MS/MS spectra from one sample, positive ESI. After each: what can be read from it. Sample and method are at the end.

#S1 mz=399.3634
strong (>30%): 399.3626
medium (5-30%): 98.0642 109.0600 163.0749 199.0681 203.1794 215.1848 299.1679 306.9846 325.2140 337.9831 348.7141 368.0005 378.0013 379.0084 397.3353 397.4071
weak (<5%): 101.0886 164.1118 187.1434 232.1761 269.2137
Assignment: Best ion formula, uncertain: C28H47O+. This scan alone may not settle the call. RT = 417 s

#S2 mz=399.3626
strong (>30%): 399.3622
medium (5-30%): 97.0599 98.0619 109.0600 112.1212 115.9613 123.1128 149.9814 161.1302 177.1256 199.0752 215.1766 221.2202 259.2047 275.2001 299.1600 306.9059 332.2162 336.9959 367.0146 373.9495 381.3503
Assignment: Best ion formula, uncertain: C28H47O+. RT = 418 s

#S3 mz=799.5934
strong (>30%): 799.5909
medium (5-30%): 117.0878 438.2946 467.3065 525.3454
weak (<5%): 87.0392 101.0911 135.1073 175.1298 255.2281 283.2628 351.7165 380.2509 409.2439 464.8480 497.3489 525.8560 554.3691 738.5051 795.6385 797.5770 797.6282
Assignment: Best ion formula, uncertain: C44H84N2O8P+. This ion alone may not settle the call. RT = 423 s

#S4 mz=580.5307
strong (>30%): 262.2515 [C18H32N+] 280.2631 [C18H34NO+] 562.5178 [C36H68NO3+ (H2O lost)] 563.5281 578.6611
medium (5-30%): 81.0646 119.0798 123.0506 233.1737 [C12H25O4+] 240.9707 262.2818 262.9939 263.2496 303.0232 343.1431 358.7208 497.9827 532.4990 533.5160 544.5045 [C36H66NO2+ (2 H2O lost)] 545.5257 565.5247
Assignment: Likely formula C36H69NO4 ([M+H]+, ion C36H70NO4+). RT = 423 s

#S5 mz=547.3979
strong (>30%): 193.0112 [C9H5O5+] 305.1370 [C17H21O5+] 306.1408 323.1488 [C17H23O6+]
medium (5-30%): 324.1490 365.1539 545.7019
weak (<5%): 98.9750 101.0639 113.1286 183.0008 193.7724 205.9981 211.0247 [C9H7O6+] 219.9928 262.2460 298.3140 298.3486 305.0807 411.3790 527.0922 545.3495
Assignment: Tentatively Tris(2-ethylhexyl)trimellitate, CCCCC(CC)COC(=O)c1ccc(C(=O)OCC(CC)CCCC)c(C(=O)OCC(CC)CCCC)c1 or a related isomer (C33H54O6, [M+H]+). This scan alone may not settle the call. RT = 432 s.
Candidates for C33H54O6 [M+H]+, with the chance of each: Tris(2-ethylhexyl)trimellitate, CCCCC(CC)COC(=O)c1ccc(C(=O)OCC(CC)CCCC)c(C(=O)OCC(CC)CCCC)c1: 0.34; trioctyl benzene-1,2,4-tricarboxylate, CCCCCCCCOC(=O)c1ccc(C(=O)OCCCCCCCC)c(C(=O)OCCCCCCCC)c1: 0.15; CCCCCC(C)COC(=O)c1ccc(C(=O)OCCC(C)CCCC)c(C(=O)OCCCCC(C)CC)c1: 0.04; tris(2-methylheptyl) benzene-1,2,4-tricarboxylate, CCCCCC(C)COC(=O)c1ccc(C(=O)OCC(C)CCCCC)c(C(=O)OCC(C)CCCCC)c1: 0.04; not listed: 0.43

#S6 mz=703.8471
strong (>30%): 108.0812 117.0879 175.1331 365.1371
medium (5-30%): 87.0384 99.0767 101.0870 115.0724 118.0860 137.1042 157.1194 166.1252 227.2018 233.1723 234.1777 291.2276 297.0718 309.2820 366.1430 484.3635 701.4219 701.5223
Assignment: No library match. Formula: undetermined. Low-mass fragments fit 118.0860 C5H12NO2+, 108.0812 C7H10N+. RT = 432 s

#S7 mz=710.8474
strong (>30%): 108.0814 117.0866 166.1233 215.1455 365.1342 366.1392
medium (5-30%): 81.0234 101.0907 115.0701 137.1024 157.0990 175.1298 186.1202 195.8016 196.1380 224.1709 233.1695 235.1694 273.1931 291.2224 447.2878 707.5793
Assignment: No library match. Formula: undetermined. Low-mass fragments fit 166.1233 C10H16NO+, 108.0814 C7H10N+. RT = 437 s

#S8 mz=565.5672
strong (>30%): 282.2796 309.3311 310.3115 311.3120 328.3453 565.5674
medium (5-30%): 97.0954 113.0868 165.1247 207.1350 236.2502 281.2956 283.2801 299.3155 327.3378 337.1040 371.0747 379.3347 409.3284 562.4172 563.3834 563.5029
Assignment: Ion formula C36H73N2O2+; adduct and structure open. This scan alone may not settle the call. RT = 438 s

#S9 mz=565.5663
strong (>30%): 282.2782 [C18H36NO+] 310.3094 [C20H40NO+] 565.5682 [precursor]
medium (5-30%): 281.2973 283.2790 299.3055 [C18H39N2O+] 309.3255 [C20H41N2+] 311.3113 327.3336 [C20H43N2O+] 328.3371
weak (<5%): 109.0982 199.0730 204.1523 237.1066 283.7164 293.1721 293.2574 [C18H33N2O+] 400.2441 527.4303 541.8536 546.5168 563.5031
Assignment: Tentatively N-[2-(hexadecanoylamino)ethyl]octadecanamide, CCCCCCCCCCCCCCCCCC(=O)NCCNC(=O)CCCCCCCCCCCCCCC or a related isomer (C36H72N2O2, [M+H]+). This scan alone may not settle the call. RT = 439 s.
Candidates for C36H72N2O2 [M+H]+, with the chance of each: N-[2-(hexadecanoylamino)ethyl]octadecanamide, CCCCCCCCCCCCCCCCCC(=O)NCCNC(=O)CCCCCCCCCCCCCCC: 0.69; not listed: 0.31

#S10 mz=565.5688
strong (>30%): 282.2780 [C18H36NO+] 310.3107 [C20H40NO+] 565.5689 [precursor]
medium (5-30%): 281.2952 [C18H37N2+] 283.2841 299.3052 [C18H39N2O+] 309.3210 311.3182 327.3367 [C20H43N2O+] 328.3314
weak (<5%): 81.0635 166.1179 263.0523 293.0425 294.2810 [C19H36NO+] 312.3169 313.3230 396.1897 461.2656 472.3023 545.4861 563.3736
Assignment: Likely N-[2-(hexadecanoylamino)ethyl]octadecanamide, CCCCCCCCCCCCCCCCCC(=O)NCCNC(=O)CCCCCCCCCCCCCCC or a close isomer (C36H72N2O2, [M+H]+). RT = 440 s.
Candidates for C36H72N2O2 [M+H]+, with the chance of each: N-[2-(hexadecanoylamino)ethyl]octadecanamide, CCCCCCCCCCCCCCCCCC(=O)NCCNC(=O)CCCCCCCCCCCCCCC: 0.71; not listed: 0.29

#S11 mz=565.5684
strong (>30%): 282.2785 [C18H36NO+] 310.3114 [C20H40NO+] 565.5653 [precursor]
medium (5-30%): 281.2957 [C18H37N2+] 283.2829 299.3058 [C18H39N2O+] 309.3266 [C20H41N2+] 311.3163 327.3337 [C20H43N2O+]
weak (<5%): 153.0858 172.0340 223.0621 235.1308 280.0934 300.3044 301.3208 [C18H41N2O+] 312.3160 328.3415 376.9788 541.0241 546.5257 563.4745
Assignment: Likely N-[2-(hexadecanoylamino)ethyl]octadecanamide, CCCCCCCCCCCCCCCCCC(=O)NCCNC(=O)CCCCCCCCCCCCCCC or a close isomer (C36H72N2O2, [M+H]+). RT = 441 s.
Candidates for C36H72N2O2 [M+H]+, with the chance of each: N-[2-(hexadecanoylamino)ethyl]octadecanamide, CCCCCCCCCCCCCCCCCC(=O)NCCNC(=O)CCCCCCCCCCCCCCC: 0.72; not listed: 0.28

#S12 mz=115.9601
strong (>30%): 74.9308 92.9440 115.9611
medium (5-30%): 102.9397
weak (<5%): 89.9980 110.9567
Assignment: Likely inorganic or metal-containing ion. RT = 447 s

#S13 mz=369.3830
strong (>30%): 324.3272 [C21H42NO+ (C2H7N lost)] 369.3849 [precursor]
medium (5-30%): 322.3135 325.3270 326.3346 367.3703
weak (<5%): 367.1414
Assignment: Likely Stearamidopropyl dimethylamine, CCCCCCCCCCCCCCCCCC(=O)NCCCN(C)C or a close isomer (C23H48N2O, [M+H]+). Class: Fatty Acyls. This scan alone may not settle the call. RT = 449 s.
Candidates for C23H48N2O [M+H]+, with the chance of each: Stearamidopropyl dimethylamine, CCCCCCCCCCCCCCCCCC(=O)NCCCN(C)C: 0.76; not listed: 0.24

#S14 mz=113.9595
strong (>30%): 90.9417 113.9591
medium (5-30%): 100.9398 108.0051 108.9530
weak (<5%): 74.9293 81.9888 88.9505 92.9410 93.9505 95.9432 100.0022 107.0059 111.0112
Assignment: Likely inorganic or metal-containing ion. This scan alone may not settle the call. RT = 451 s

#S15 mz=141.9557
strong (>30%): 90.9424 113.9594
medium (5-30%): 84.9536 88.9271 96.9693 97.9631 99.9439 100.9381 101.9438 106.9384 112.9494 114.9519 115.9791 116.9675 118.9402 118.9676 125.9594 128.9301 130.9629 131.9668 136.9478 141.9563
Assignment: Likely inorganic or metal-containing ion. This scan alone may not settle the call. RT = 451 s

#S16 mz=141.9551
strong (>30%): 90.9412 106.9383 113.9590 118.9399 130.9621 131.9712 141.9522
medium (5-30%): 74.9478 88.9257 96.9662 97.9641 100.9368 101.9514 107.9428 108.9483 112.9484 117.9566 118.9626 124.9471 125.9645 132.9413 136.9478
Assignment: Likely inorganic or metal-containing ion. RT = 452 s

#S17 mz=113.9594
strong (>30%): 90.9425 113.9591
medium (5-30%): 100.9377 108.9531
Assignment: Likely inorganic or metal-containing ion. RT = 452 s

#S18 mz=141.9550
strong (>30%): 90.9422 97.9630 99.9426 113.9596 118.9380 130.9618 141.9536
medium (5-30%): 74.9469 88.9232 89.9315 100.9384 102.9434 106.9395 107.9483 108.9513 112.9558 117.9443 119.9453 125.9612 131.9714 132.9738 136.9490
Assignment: Likely inorganic or metal-containing ion. RT = 453 s

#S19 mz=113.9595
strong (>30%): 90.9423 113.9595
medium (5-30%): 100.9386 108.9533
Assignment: Likely inorganic or metal-containing ion. RT = 453 s

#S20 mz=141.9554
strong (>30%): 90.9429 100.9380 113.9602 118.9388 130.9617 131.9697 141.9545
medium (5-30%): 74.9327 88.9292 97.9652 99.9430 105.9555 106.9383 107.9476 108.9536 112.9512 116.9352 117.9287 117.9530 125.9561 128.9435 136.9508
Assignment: Likely inorganic or metal-containing ion. RT = 454 s

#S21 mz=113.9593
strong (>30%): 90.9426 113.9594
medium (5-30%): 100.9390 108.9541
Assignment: Likely inorganic or metal-containing ion. RT = 454 s

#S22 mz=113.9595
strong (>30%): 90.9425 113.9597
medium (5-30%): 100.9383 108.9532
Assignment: Likely inorganic or metal-containing ion. RT = 455 s

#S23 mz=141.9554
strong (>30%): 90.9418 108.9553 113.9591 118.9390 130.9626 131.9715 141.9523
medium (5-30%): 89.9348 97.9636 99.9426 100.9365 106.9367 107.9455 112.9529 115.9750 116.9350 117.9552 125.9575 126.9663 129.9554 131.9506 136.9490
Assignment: Likely inorganic or metal-containing ion. RT = 456 s

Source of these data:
Species: Homo sapiens
Instrument: maXis
Study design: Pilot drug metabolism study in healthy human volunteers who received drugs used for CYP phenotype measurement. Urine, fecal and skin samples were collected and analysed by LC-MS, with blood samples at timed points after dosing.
This injection: material: skin; clinical group: healthy
Title: DrugMetabolism
Tags: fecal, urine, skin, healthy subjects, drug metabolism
